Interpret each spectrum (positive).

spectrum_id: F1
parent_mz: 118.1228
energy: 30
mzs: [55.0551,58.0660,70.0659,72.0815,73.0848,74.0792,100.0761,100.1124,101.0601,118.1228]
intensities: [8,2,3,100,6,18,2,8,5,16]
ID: Tentatively N,N-Diethylethanolamine, CCN(CC)CCO (C6H15NO, [M+H]+). Likely class: Organonitrogen compounds. The spectrum may be mixed. It comes off at 1054 s.
Ranked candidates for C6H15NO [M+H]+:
N,N-Diethylethanolamine, CCN(CC)CCO: 62%
not listed: 38%
Fragment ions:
118.1228: precursor
100.1124: C6H14N+ (loss of H2O)
72.0815: C4H10N+ (loss of C2H6O)
55.0551: C4H7+ (loss of C2H9NO)

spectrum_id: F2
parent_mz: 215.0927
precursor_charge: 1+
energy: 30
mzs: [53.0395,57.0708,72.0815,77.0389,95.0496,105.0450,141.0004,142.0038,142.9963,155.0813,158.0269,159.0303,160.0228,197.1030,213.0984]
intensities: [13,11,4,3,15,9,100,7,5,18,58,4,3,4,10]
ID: Mass differences fit C6H10O5 to 53.0395. By mass alone: 105.0450 C6H5N2+, 95.0496 C6H7O+. Formula: undetermined. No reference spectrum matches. It comes off at 1055 s.

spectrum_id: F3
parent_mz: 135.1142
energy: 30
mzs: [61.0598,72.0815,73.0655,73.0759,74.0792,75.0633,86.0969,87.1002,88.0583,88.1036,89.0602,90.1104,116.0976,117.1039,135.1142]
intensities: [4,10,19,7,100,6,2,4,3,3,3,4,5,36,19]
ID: Mass differences fit H2O to 117.1039. By mass alone: 73.0759 C3H9N2+, 73.0655 C4H9O+, 72.0815 C4H10N+. Formula: undetermined. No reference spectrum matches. It comes off at 1055 s.

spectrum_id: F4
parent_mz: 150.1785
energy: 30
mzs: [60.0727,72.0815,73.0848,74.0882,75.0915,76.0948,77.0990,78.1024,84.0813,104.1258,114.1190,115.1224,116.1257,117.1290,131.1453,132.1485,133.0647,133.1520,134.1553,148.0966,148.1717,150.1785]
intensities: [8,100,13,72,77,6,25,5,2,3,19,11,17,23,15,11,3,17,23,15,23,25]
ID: Mass differences fit NH3 to 133.1520. Formula: undetermined. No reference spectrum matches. It comes off at 1056 s.

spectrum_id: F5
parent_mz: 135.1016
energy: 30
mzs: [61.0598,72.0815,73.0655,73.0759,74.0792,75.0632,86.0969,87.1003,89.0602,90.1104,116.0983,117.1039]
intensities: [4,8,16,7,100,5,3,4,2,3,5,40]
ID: Likely formula C6H14O3 ([M+H]+, ion C6H15O3+). Some main peaks are unassigned, so the spectrum may be mixed. The spectrum may be mixed. It comes off at 1057 s.

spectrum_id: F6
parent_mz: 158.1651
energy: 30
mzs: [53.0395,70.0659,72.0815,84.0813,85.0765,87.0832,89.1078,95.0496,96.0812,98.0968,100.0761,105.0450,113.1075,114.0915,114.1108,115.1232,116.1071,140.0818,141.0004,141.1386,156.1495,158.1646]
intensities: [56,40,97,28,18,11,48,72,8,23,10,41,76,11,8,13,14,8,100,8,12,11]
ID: The ion is C8H20N3+. The spectrum may be mixed. It comes off at 1057 s.
Fragment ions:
158.1646: precursor
141.1386: C8H17N2+ (loss of NH3)
115.1232: C6H15N2+ (loss of C2H5N)
113.1075: C6H13N2+ (loss of C2H7N)
98.0968: C6H12N+ (loss of C2H8N2)
89.1078: C4H13N2+ (loss of C4H7N)
85.0765: C4H9N2+ (loss of C4H11N)
84.0813: C5H10N+ (loss of C3H10N2)
72.0815: C4H10N+ (loss of C4H10N2)
70.0659: C4H8N+ (loss of C4H12N2)
53.0395: C4H5+

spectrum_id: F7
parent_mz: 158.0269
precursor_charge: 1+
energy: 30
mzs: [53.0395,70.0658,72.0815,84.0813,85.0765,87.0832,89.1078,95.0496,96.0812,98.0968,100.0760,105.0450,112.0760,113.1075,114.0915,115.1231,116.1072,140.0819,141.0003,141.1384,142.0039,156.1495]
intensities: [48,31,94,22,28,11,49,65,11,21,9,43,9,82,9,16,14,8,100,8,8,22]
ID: Tentatively Benzenesulfonamide, NS(=O)(=O)c1ccccc1 (C6H7NO2S, [M+H]+). Some main peaks are unassigned, so the spectrum may be mixed. The spectrum may be mixed. It comes off at 1058 s.

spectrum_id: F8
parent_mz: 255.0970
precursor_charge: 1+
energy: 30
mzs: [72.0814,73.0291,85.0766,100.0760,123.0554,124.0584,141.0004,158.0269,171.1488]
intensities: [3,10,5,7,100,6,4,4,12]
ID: [M]+ of C11H15N2O5, probably Nicotinamide riboside, NC(=O)c1ccc[n+](C2OC(CO)C(O)C2O)c1. Likely class: Organooxygen compounds. It comes off at 1058 s.
Ranked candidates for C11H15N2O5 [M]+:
Nicotinamide riboside, NC(=O)c1ccc[n+](C2OC(CO)C(O)C2O)c1: 89%
not listed: 11%
Fragment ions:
123.0554: C6H7N2O+
100.0760: C5H10NO+
85.0766: C4H9N2+
73.0291: C3H5O2+

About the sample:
Organism or sample type: Mus musculus gut microbiota
Mass spectrometer: Thermo Q Exactive Orbitrap
This injection: material: culture medium of fecal microbiota; dose: 4 g/L; method: HILIC positive mode; treatment: 13C-inulin; time: 24 h; matrix: Media
Title: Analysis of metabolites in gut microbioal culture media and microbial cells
